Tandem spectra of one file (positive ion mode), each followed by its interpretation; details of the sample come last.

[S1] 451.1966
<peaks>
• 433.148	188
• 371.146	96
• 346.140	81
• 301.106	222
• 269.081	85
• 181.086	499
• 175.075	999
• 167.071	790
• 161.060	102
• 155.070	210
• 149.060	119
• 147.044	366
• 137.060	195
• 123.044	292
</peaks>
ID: By mass alone: 167.071 C9H11O3+, 155.070 C8H11O3+, 123.044 C7H7O2+. Elutes at 2.0 min.

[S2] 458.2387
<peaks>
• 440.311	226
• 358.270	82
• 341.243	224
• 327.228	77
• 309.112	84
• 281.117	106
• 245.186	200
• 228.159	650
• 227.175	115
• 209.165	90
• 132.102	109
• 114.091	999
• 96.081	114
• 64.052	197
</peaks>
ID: By mass alone: 132.102 C6H14NO2+, 114.091 C6H12NO+, 96.081 C6H10N+. Elutes at 2.0 min.

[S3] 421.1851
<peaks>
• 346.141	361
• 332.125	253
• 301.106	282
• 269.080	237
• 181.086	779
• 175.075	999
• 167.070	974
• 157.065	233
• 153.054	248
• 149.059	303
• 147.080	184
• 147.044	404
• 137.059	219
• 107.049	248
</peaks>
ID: By mass alone: 107.049 C7H7O+. Elutes at 2.0 min.

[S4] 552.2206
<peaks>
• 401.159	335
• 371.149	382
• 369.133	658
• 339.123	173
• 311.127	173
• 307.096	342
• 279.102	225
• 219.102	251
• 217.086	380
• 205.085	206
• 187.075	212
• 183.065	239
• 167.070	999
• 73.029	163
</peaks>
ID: By mass alone: 73.029 C3H5O2+. Elutes at 2.0 min.

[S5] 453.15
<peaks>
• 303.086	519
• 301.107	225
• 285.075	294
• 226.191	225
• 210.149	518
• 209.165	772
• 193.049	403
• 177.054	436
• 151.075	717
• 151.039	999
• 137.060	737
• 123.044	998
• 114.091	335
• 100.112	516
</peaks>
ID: By mass alone: 123.044 C7H7O2+, 114.091 C6H12NO+, 100.112 C6H14N+. Elutes at 2.1 min.

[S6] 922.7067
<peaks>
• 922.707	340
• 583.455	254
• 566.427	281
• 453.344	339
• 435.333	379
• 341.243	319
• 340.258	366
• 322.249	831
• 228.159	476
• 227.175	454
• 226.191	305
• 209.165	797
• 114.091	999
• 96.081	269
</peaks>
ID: By mass alone: 114.091 C6H12NO+, 96.081 C6H10N+. Elutes at 2.1 min.

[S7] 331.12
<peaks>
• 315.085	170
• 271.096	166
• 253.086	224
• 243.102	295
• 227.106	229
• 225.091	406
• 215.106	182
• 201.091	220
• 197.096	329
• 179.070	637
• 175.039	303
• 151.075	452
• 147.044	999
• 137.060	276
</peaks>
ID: No annotation. Elutes at 2.1 min.

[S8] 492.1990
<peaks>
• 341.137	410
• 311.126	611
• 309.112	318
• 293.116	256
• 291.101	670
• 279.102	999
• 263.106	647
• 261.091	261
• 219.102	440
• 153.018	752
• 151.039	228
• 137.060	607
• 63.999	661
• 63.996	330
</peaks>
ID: Likely metal adduct ion. Elutes at 2.1 min.

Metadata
Organism or sample type: Euphorbiaceae
Instrument: Q-Exactive Plus
Study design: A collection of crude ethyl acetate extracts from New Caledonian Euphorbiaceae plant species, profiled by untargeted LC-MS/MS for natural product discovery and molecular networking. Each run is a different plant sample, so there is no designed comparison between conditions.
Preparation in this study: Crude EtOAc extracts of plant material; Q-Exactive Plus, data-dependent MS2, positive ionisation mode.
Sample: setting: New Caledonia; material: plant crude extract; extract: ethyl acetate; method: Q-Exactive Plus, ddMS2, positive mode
Data set: New Caledonian Euphorbiaceae part1
MassIVE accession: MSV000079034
